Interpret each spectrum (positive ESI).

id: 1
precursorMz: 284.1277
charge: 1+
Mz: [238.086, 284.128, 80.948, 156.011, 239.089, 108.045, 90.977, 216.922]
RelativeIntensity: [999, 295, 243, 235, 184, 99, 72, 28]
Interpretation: C17H18NO3+; most likely C17H17NO3 as [M+H]+. No structure assigned. This scan alone may not settle the call. tR 177 s.
Peaks:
- m/z 108.045 C6H6NO+ (C11H12O2 lost)
- m/z 238.086 C15H12NO2+ (C2H6O lost)
- m/z 284.128 C17H18NO3+ precursor

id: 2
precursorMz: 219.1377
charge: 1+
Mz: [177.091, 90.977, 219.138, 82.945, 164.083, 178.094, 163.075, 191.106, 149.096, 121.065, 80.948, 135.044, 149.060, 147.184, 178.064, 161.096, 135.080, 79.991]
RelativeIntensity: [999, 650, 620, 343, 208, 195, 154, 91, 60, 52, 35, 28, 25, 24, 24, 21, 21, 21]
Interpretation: C14H19O2+; most likely C14H18O2 as [M+H]+. No structure assigned. tR 178 s.
Peaks:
- m/z 121.065 C8H9O+ (C6H10O lost)
- m/z 149.096 C10H13O+ (C4H6O lost)
- m/z 163.075 C10H11O2+ (C4H8 lost)
- m/z 164.083 C10H12O2+•
- m/z 177.091 C11H13O2+ (C3H6 lost)
- m/z 191.106 C12H15O2+ (C2H4 lost)
- m/z 219.138 C14H19O2+ precursor
Chance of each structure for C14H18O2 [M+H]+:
- 2,2,7,7-tetramethyl-3,6-dihydrofuro[3,2-g][1]benzofuran, CC1(C)Cc2ccc3c(c2O1)OC(C)(C)C3, p=0.37
- 2,2-dimethyl-7-(2-methylprop-2-enoxy)-3H-1-benzofuran, C=C(C)COc1cccc2c1OC(C)(C)C2, p=0.16
- 3,8-dimethyl-2,3,4,7,8,9-hexahydropyrano[2,3-g]chromene, CC1COc2cc3c(cc2C1)OCC(C)C3, p=0.06
- not listed, p=0.41

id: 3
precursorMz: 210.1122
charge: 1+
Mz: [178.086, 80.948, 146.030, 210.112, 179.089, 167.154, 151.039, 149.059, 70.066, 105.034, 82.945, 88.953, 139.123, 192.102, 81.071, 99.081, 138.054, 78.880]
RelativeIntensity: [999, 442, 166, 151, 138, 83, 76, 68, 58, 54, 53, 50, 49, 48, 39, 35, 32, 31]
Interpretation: Best ion formula, uncertain: C11H16NO3+. tR 182 s.
Peaks:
- m/z 70.066 C4H8N+ (C7H8O3 lost)
- m/z 105.034 C7H5O+ (C4H11NO2 lost)
- m/z 149.059 C9H9O2+ (C2H7NO lost)
- m/z 151.039 C8H7O3+ (C3H9N lost)
- m/z 178.086 C10H12NO2+ (CH4O lost)
- m/z 192.102 C11H14NO2+ (H2O lost)
- m/z 210.112 C11H16NO3+ precursor

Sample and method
Instrument: Q Exactive
Study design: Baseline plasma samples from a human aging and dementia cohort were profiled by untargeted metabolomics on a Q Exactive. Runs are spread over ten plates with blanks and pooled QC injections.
Run type: pooled QC
Study: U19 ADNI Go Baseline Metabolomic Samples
